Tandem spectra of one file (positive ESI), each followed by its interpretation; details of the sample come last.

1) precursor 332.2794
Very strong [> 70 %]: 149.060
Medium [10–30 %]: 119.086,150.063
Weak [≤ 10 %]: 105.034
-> Ion formula probably C18H38NO4+. It comes off at 5.2 min.

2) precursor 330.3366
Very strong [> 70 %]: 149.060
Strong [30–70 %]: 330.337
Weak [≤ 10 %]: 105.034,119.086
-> Likely formula C20H40O2 ([M+NH4]+, ion C20H44NO2+). It comes off at 5.2 min.

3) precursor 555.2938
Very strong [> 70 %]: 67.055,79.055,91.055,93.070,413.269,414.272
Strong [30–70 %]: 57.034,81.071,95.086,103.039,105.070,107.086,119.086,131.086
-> Ion formula probably C25H48O11P+. Another ion of the same compound would help confirm this. Estimated probability 0.54. It comes off at 5.2 min.
Peak formulas, by exact mass: 131.086 C10H11+; 119.086 C9H11+; 107.086 C8H11+; 105.070 C8H9+; 103.039 C4H7O3+; 95.086 C7H11+; 93.070 C7H9+; 91.055 C7H7+; 81.071 C6H9+; 79.055 C6H7+; 67.055 C5H7+; 57.034 C3H5O+

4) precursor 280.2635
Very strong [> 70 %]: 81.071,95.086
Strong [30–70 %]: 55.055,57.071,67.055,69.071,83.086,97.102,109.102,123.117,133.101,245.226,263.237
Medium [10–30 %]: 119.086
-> A weak lead: FA 18:2 amide, C18H33NO, [M+H]+. Estimated probability 0.66. It comes off at 5.3 min.
Peak formulas, by exact mass: 263.237 C18H31O+; 245.226 C18H29+; 133.101 C10H13+; 123.117 C9H15+; 119.086 C9H11+; 109.102 C8H13+; 97.102 C7H13+; 95.086 C7H11+; 83.086 C6H11+; 81.071 C6H9+; 69.071 C5H9+; 67.055 C5H7+; 57.071 C4H9+; 55.055 C4H7+

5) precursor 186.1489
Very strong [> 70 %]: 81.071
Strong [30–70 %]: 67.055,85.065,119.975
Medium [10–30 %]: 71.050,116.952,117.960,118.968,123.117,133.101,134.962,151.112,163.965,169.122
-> Likely formula C10H16O2 ([M+NH4]+, ion C10H20NO2+). Estimated probability 0.77. It comes off at 5.3 min.
Peak formulas, by exact mass: 169.122 C10H17O2+; 151.112 C10H15O+; 133.101 C10H13+; 123.117 C9H15+; 85.065 C5H9O+; 81.071 C6H9+; 71.050 C4H7O+; 67.055 C5H7+

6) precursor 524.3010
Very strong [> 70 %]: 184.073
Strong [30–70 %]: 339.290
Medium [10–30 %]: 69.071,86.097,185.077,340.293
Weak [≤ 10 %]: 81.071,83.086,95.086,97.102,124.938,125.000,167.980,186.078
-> Low-mass fragments fit 97.102 C7H13+, 95.086 C7H11+, 86.097 C5H12N+, 83.086 C6H11+, 81.071 C6H9+. No confident formula. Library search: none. It comes off at 5.3 min.

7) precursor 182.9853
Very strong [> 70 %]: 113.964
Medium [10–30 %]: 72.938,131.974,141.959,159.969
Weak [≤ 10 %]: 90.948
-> Reads as inorganic or metal-containing ion. Estimated probability 0.80. It comes off at 5.3 min.

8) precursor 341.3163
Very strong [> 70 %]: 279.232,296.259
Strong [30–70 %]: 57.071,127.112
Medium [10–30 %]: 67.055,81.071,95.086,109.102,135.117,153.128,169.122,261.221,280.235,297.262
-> Ion formula probably C20H41N2O2+. Estimated probability 0.69. It comes off at 5.3 min.
Peak formulas, by exact mass: 296.259 C18H34NO2+; 169.122 C10H17O2+; 153.128 C10H17O+; 135.117 C10H15+; 127.112 C8H15O+; 109.102 C8H13+; 95.086 C7H11+; 81.071 C6H9+; 67.055 C5H7+; 57.071 C4H9+

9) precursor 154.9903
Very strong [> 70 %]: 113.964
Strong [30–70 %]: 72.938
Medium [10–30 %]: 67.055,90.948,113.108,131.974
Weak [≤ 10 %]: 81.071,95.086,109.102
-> Probably not a sample metabolite as such: iron adduct ion, FeC4H7N2O+. Estimated probability 0.94. It comes off at 5.3 min.

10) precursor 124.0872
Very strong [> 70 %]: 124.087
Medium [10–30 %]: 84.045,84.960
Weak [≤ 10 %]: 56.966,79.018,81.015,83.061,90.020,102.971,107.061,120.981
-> Ion formula probably C6H10N3+. This scan alone may not settle the call. It comes off at 5.4 min.

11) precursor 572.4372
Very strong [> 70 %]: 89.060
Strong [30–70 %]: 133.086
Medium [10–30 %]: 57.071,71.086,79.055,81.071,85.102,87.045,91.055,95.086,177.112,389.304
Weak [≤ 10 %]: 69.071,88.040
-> Tentatively CCCCCCCCCCOCCOCCOCCOCCOCCOCCOCCOCCOCCO or a related isomer (C28H58O10, [M+NH4]+). Class: Organooxygen compounds. Estimated probability 0.60. It comes off at 5.4 min.
Candidates for C28H58O10 [M+NH4]+, with the chance of each: 0.60 CCCCCCCCCCOCCOCCOCCOCCOCCOCCOCCOCCOCCO; 0.40 none of these
Peak formulas, by exact mass: 177.112 C8H17O4+; 133.086 C6H13O3+; 95.086 C7H11+; 91.055 C7H7+; 89.060 C4H9O2+; 87.045 C4H7O2+; 85.102 C6H13+; 81.071 C6H9+; 79.055 C6H7+; 71.086 C5H11+; 69.071 C5H9+; 57.071 C4H9+

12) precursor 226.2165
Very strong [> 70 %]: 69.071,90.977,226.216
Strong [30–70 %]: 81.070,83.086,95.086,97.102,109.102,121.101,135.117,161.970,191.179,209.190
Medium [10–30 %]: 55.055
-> Ion formula C14H28NO+; adduct and structure open. Class: Fatty Acyls. Estimated probability 1.00. It comes off at 5.4 min.
Peak formulas, by exact mass: 226.216 precursor; 209.190 C14H25O+; 191.179 C14H23+; 121.101 C9H13+; 109.102 C8H13+; 97.102 C7H13+; 95.086 C7H11+; 83.086 C6H11+; 81.070 C6H9+; 69.071 C5H9+; 55.055 C4H7+

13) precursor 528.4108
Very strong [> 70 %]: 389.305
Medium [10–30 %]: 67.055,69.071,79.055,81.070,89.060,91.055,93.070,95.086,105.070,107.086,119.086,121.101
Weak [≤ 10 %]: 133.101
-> Ion formula probably C26H58NO9+. This scan alone may not settle the call. Estimated probability 0.85. It comes off at 5.4 min.
Peak formulas, by exact mass: 133.101 C10H13+; 121.101 C9H13+; 119.086 C9H11+; 107.086 C8H11+; 105.070 C8H9+; 95.086 C7H11+; 93.070 C7H9+; 91.055 C7H7+; 89.060 C4H9O2+; 81.070 C6H9+; 79.055 C6H7+; 69.071 C5H9+; 67.055 C5H7+

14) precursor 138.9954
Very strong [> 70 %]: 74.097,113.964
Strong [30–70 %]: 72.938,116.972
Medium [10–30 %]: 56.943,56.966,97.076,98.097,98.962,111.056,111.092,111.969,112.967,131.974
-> Reads as inorganic or metal-containing ion. Estimated probability 0.80. It comes off at 5.4 min.

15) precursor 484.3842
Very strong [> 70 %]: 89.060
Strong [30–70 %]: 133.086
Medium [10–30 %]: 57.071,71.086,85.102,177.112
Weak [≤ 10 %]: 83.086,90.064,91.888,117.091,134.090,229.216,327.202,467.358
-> Tentatively CCCCCCCCCCOCCOCCOCCOCCOCCOCCOCCO or a related isomer (C24H50O8, [M+NH4]+). Class: Organooxygen compounds. Estimated probability 0.67. It comes off at 5.4 min.
Candidates for C24H50O8 [M+NH4]+, with the chance of each: 0.67 CCCCCCCCCCOCCOCCOCCOCCOCCOCCOCCO; 0.33 none of these
Peak formulas, by exact mass: 467.358 C24H51O8+; 327.202 C14H31O8+; 229.216 C14H29O2+; 177.112 C8H17O4+; 133.086 C6H13O3+; 117.091 C6H13O2+; 89.060 C4H9O2+; 85.102 C6H13+; 83.086 C6H11+; 71.086 C5H11+; 57.071 C4H9+

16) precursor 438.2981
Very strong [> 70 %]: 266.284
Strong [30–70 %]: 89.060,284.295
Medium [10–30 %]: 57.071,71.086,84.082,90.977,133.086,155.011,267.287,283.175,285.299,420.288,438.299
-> Probably LPE O-16:1, C21H44NO6P, as [M+H]+. This scan alone may not settle the call. Estimated probability 0.76. It comes off at 5.4 min.
Peak formulas, by exact mass: 438.299 precursor; 420.288 C21H43NO5P+; 284.295 C18H38NO+; 266.284 C18H36N+; 155.011 C3H8O5P+; 84.082 C5H10N+; 71.086 C5H11+; 57.071 C4H9+

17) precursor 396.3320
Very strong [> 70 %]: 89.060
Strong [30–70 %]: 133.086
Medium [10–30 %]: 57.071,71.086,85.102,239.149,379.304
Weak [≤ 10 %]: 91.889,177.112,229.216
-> Tentatively 2-[2-[2-[2-(2-decoxyethoxy)ethoxy]ethoxy]ethoxy]ethanol, CCCCCCCCCCOCCOCCOCCOCCOCCO or a related isomer (C20H42O6, [M+NH4]+). Class: Organooxygen compounds. Estimated probability 0.52. It comes off at 5.4 min.
Candidates for C20H42O6 [M+NH4]+, with the chance of each: 0.52 2-[2-[2-[2-(2-decoxyethoxy)ethoxy]ethoxy]ethoxy]ethanol, CCCCCCCCCCOCCOCCOCCOCCOCCO; 0.06 CCCCC(C)CCCCOCCOCCOCCOCCOCCO; 0.05 CCCCCCC(C)CCOCCOCCOCCOCCOCCO; 0.04 CC(C)CCCCCCCOCCOCCOCCOCCOCCO; 0.04 CCCCCC(C)CCCOCCOCCOCCOCCOCCO; 0.29 none of these
Peak formulas, by exact mass: 239.149 C10H23O6+; 177.112 C8H17O4+; 133.086 C6H13O3+; 89.060 C4H9O2+; 85.102 C6H13+; 71.086 C5H11+; 57.071 C4H9+

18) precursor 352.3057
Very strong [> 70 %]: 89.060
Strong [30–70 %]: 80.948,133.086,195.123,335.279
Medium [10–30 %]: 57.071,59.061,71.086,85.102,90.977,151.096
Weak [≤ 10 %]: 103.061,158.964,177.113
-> Tentatively 2-[2-[2-(2-decoxyethoxy)ethoxy]ethoxy]ethanol, CCCCCCCCCCOCCOCCOCCOCCO or a related isomer (C18H38O5, [M+NH4]+). Class: Organooxygen compounds. Estimated probability 0.61. It comes off at 5.4 min.
Candidates for C18H38O5 [M+NH4]+, with the chance of each: 0.61 2-[2-[2-(2-decoxyethoxy)ethoxy]ethoxy]ethanol, CCCCCCCCCCOCCOCCOCCOCCO; 0.07 2-[2-[2-[2-(8-methylnonoxy)ethoxy]ethoxy]ethoxy]ethanol, CC(C)CCCCCCCOCCOCCOCCOCCO; 0.32 none of these
Peak formulas, by exact mass: 195.123 C8H19O5+; 151.096 C6H15O4+; 85.102 C6H13+; 71.086 C5H11+; 57.071 C4H9+

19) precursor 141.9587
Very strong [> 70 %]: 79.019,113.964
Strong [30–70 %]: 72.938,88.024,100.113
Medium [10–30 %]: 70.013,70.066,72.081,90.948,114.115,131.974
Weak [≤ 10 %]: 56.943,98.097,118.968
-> Probably not a sample metabolite as such: iron adduct ion, FeC3H4NO2+. This scan alone may not settle the call. Estimated probability 0.95. It comes off at 5.5 min.

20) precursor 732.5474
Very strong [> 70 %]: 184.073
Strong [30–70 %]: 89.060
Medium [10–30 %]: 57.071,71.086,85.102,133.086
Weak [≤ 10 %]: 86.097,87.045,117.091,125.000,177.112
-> Low-mass fragments fit 133.086 C6H13O3+, 117.091 C6H13O2+, 89.060 C4H9O2+, 87.045 C4H7O2+, 86.097 C5H12N+, 85.102 C6H13+. Commonly read as 133.086 (polyethylene glycol unit), 89.060 (polyethylene glycol unit), though other structures fit. No confident formula. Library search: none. It comes off at 5.6 min.

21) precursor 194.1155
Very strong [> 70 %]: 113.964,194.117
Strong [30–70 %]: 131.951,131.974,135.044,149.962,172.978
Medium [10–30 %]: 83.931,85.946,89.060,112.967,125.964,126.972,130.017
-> Reads as inorganic or metal-containing ion. This scan alone may not settle the call. Estimated probability 0.78. It comes off at 5.6 min.

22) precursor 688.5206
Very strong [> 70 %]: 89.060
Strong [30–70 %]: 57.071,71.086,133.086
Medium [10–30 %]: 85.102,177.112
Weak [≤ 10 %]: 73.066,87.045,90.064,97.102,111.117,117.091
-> Tentatively CCCCCCCCCCCCOCCOCCOCCOCCOCCOCCOCCOCCOCCOCCOCCO or a related isomer (C34H70O12, [M+NH4]+). Class: Organooxygen compounds. Estimated probability 0.57. It comes off at 5.6 min.
Candidates for C34H70O12 [M+NH4]+, with the chance of each: 0.57 CCCCCCCCCCCCOCCOCCOCCOCCOCCOCCOCCOCCOCCOCCOCCO; 0.43 none of these
Peak formulas, by exact mass: 177.112 C8H17O4+; 133.086 C6H13O3+; 117.091 C6H13O2+; 111.117 C8H15+; 97.102 C7H13+; 89.060 C4H9O2+; 87.045 C4H7O2+; 85.102 C6H13+; 73.066 C4H9O+; 71.086 C5H11+; 57.071 C4H9+

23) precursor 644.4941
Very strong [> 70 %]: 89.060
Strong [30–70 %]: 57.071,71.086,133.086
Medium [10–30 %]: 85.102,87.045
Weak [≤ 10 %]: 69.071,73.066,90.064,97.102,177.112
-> Tentatively CCCCCCCCCCCCOCCOCCOCCOCCOCCOCCOCCOCCOCCOCCO or a related isomer (C32H66O11, [M+NH4]+). Class: Organooxygen compounds. Estimated probability 0.53. It comes off at 5.6 min.
Candidates for C32H66O11 [M+NH4]+, with the chance of each: 0.53 CCCCCCCCCCCCOCCOCCOCCOCCOCCOCCOCCOCCOCCOCCO; 0.47 none of these
Peak formulas, by exact mass: 177.112 C8H17O4+; 133.086 C6H13O3+; 97.102 C7H13+; 89.060 C4H9O2+; 87.045 C4H7O2+; 85.102 C6H13+; 73.066 C4H9O+; 71.086 C5H11+; 69.071 C5H9+; 57.071 C4H9+

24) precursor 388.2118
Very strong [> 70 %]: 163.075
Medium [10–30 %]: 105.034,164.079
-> Ion formula probably C22H30NO5+. Estimated probability 0.90. It comes off at 5.6 min.
Peak formulas, by exact mass: 163.075 C10H11O2+; 105.034 C7H5O+

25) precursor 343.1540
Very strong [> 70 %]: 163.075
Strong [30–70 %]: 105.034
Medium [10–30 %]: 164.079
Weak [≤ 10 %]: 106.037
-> Tentatively Di(propylene glycol) dibenzoate, CC(COCC(C)OC(=O)c1ccccc1)OC(=O)c1ccccc1 (C20H22O5, [M+H]+). Class: Benzene and substituted derivatives. Estimated probability 0.61. It comes off at 5.6 min.
Candidates for C20H22O5 [M+H]+, with the chance of each: 0.61 Di(propylene glycol) dibenzoate, CC(COCC(C)OC(=O)c1ccccc1)OC(=O)c1ccccc1; 0.11 2-(2-benzoyloxypropoxy)propyl benzoate, CC(COC(=O)c1ccccc1)OCC(C)OC(=O)c1ccccc1; 0.10 3-(3-benzoyloxypropoxy)propyl benzoate, O=C(OCCCOCCCOC(=O)c1ccccc1)c1ccccc1; 0.09 2-(1-benzoyloxypropan-2-yloxy)propyl benzoate, CC(COC(=O)c1ccccc1)OC(C)COC(=O)c1ccccc1; 0.09 none of these
Peak formulas, by exact mass: 163.075 C10H11O2+; 105.034 C7H5O+

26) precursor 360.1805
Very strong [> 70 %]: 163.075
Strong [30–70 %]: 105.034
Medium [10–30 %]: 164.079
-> Tentatively Di(propylene glycol) dibenzoate, CC(COCC(C)OC(=O)c1ccccc1)OC(=O)c1ccccc1 (C20H22O5, [M+NH4]+). Class: Benzene and substituted derivatives. Estimated probability 0.63. It comes off at 5.7 min.
Candidates for C20H22O5 [M+NH4]+, with the chance of each: 0.63 Di(propylene glycol) dibenzoate, CC(COCC(C)OC(=O)c1ccccc1)OC(=O)c1ccccc1; 0.14 2-(2-benzoyloxypropoxy)propyl benzoate, CC(COC(=O)c1ccccc1)OCC(C)OC(=O)c1ccccc1; 0.06 2-(1-benzoyloxypropan-2-yloxy)propyl benzoate, CC(COC(=O)c1ccccc1)OC(C)COC(=O)c1ccccc1; 0.04 3-(3-benzoyloxypropoxy)propyl benzoate, O=C(OCCCOCCCOC(=O)c1ccccc1)c1ccccc1; 0.13 none of these
Peak formulas, by exact mass: 163.075 C10H11O2+; 105.034 C7H5O+

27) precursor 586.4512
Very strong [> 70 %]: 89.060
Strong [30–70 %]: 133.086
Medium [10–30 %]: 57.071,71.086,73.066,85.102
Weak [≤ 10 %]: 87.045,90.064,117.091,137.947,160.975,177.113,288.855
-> Tentatively CCCCCCCCCCCOCCOCCOCCOCCOCCOCCOCCOCCOCCO or a related isomer (C29H60O10, [M+NH4]+). Class: Organooxygen compounds. Estimated probability 0.52. It comes off at 5.7 min.
Candidates for C29H60O10 [M+NH4]+, with the chance of each: 0.52 CCCCCCCCCCCOCCOCCOCCOCCOCCOCCOCCOCCOCCO; 0.48 none of these
Peak formulas, by exact mass: 177.113 C8H17O4+; 133.086 C6H13O3+; 117.091 C6H13O2+; 89.060 C4H9O2+; 87.045 C4H7O2+; 85.102 C6H13+; 73.066 C4H9O+; 71.086 C5H11+; 57.071 C4H9+

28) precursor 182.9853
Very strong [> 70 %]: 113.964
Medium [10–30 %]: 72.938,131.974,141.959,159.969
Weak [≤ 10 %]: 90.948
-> Reads as inorganic or metal-containing ion. Estimated probability 0.80. It comes off at 5.7 min.

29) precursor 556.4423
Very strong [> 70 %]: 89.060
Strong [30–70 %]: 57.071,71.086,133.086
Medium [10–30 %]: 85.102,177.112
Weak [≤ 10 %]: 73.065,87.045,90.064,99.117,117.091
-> Likely Octaethylene glycol monododecyl ether, CCCCCCCCCCCCOCCOCCOCCOCCOCCOCCOCCOCCO or a close isomer (C28H58O9, [M+NH4]+). Class: Organooxygen compounds. Estimated probability 0.74. It comes off at 5.7 min.
Candidates for C28H58O9 [M+NH4]+, with the chance of each: 0.74 Octaethylene glycol monododecyl ether, CCCCCCCCCCCCOCCOCCOCCOCCOCCOCCOCCOCCO; 0.26 none of these
Peak formulas, by exact mass: 177.112 C8H17O4+; 133.086 C6H13O3+; 117.091 C6H13O2+; 99.117 C7H15+; 89.060 C4H9O2+; 87.045 C4H7O2+; 85.102 C6H13+; 73.065 C4H9O+; 71.086 C5H11+; 57.071 C4H9+

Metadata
Organism or sample type: Homo sapiens
MS platform: Q Exactive
Study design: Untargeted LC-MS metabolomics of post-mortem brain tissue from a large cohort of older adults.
Material: brain tissue
Study: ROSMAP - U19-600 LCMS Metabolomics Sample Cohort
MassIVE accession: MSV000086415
